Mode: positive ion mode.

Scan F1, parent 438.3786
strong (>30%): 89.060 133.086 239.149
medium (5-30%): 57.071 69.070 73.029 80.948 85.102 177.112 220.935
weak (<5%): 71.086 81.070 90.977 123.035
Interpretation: Likely formula C23H48O6 ([M+NH4]+, ion C23H52NO6+). Likely class: Organooxygen compounds. RT 7.6 min.
Ranked candidates for C23H48O6 [M+NH4]+: 2-[2-[2-[2-(2-tridecoxyethoxy)ethoxy]ethoxy]ethoxy]ethanol, CCCCCCCCCCCCCOCCOCCOCCOCCOCCO (0.13); CCCCCCCCCCCC(C)OCCOCCOCCOCCOCCO (in silico) (0.08); CCCCCCCC(CCCCC)OCCOCCOCCOCCOCCO (0.03); none of these (0.76)

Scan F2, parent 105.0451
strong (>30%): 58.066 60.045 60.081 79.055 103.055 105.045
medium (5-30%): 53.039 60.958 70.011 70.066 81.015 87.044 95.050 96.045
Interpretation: No formula scored well. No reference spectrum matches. RT 7.6 min.

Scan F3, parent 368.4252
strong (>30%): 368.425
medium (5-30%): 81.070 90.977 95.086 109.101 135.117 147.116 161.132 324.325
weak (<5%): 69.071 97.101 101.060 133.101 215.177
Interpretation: Ion formula probably C25H54N+. A better scan would help confirm this. RT 7.6 min.

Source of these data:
Acquired on: Q Exactive
Preparation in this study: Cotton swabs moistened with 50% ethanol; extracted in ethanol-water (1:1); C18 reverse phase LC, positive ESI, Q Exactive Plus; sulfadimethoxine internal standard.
Method: C18 positive ESI Q Exactive Plus
Run type: standard
Project: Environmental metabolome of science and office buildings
